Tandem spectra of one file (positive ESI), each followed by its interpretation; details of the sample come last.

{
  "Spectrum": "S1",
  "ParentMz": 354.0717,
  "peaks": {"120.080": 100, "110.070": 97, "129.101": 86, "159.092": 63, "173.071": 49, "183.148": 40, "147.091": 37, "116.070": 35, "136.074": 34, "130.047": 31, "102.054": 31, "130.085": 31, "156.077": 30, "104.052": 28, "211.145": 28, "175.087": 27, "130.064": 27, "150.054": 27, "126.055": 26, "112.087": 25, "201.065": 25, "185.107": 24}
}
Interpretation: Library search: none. Tentative formulas, best first: C14H16N3O6S+ (91% of fragment height). Low-mass fragments fit 116.070 C5H10NO2+, 102.054 C4H8NO2+. Retention 251 s.

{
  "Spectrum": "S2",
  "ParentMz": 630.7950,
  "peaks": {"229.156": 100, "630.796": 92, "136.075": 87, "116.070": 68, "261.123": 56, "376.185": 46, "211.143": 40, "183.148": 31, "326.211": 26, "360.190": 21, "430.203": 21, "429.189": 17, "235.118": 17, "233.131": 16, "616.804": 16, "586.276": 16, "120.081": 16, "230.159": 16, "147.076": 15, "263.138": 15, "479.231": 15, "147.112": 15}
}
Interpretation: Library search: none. Formula: undetermined. Low-mass fragments fit 116.070 C5H10NO2+. Retention 371 s.

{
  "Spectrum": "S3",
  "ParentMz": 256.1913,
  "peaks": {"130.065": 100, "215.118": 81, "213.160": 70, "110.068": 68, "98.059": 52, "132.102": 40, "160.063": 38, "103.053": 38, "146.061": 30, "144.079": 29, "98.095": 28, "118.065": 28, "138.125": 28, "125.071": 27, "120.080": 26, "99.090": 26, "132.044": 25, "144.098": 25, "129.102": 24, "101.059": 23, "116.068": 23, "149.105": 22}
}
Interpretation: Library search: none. Formula: undetermined. Low-mass fragments fit 98.095 C6H12N+. Retention 271 s.

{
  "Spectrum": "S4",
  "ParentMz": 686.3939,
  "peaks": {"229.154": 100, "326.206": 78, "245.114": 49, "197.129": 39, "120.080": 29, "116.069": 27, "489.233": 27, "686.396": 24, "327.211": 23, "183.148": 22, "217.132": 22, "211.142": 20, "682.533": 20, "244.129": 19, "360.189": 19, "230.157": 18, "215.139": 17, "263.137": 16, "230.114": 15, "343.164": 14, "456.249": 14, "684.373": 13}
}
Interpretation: Tentatively CCC(C)C(NC(=O)C1CCCN1C(=O)C(Cc1ccccc1)NC(=O)C1CCCN1C(=O)CNC(=O)C(N)CCCNC(=N)N)C(=O)O or a related isomer (C33H51N9O7, [M+H]+). Class: Polypeptides. This scan alone may not settle the call. Estimated probability 0.52. Retention 315 s.
Candidates for C33H51N9O7 [M+H]+, with the chance of each: CCC(C)C(NC(=O)C1CCCN1C(=O)C(Cc1ccccc1)NC(=O)C1CCCN1C(=O)CNC(=O)C(N)CCCNC(=N)N)C(=O)O (0.52); CC(C)CC(NC(=O)C1CCCN1C(=O)C(Cc1ccccc1)NC(=O)C1CCCN1C(=O)CNC(=O)C(N)CCCNC(=N)N)C(=O)O (in silico) (0.03); other (0.45)
Annotated peaks: 116.069 = C5H10NO2+; 183.148 = C10H19N2O+; 197.129 = C10H17N2O2+; 215.139 = C10H19N2O3+; 217.132 = C13H17N2O+; 229.154 = C11H21N2O3+; 489.233 = C24H33N4O7+; 686.396 = C33H52N9O7+ precursor

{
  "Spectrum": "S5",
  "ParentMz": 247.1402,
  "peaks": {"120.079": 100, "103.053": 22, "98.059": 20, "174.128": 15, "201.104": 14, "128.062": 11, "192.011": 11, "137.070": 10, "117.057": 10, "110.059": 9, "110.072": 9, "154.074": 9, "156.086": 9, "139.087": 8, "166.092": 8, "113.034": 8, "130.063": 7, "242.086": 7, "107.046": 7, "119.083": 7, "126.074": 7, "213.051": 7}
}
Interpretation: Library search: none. Tentative formulas, best first: C14H19N2O2+ (74% of fragment height). Low-mass fragments fit 139.087 C7H11N2O+. Retention 330 s.

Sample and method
Sample origin: Photorhabdus or Xenorhabdus
Mass spectrometer: impact
Preparation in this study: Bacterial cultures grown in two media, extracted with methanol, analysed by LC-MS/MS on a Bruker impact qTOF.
Material: bacterial culture extract
Method: Bruker impact qTOF LC-MS/MS
Extract: methanol
Project: PhotoXeno Thai screen
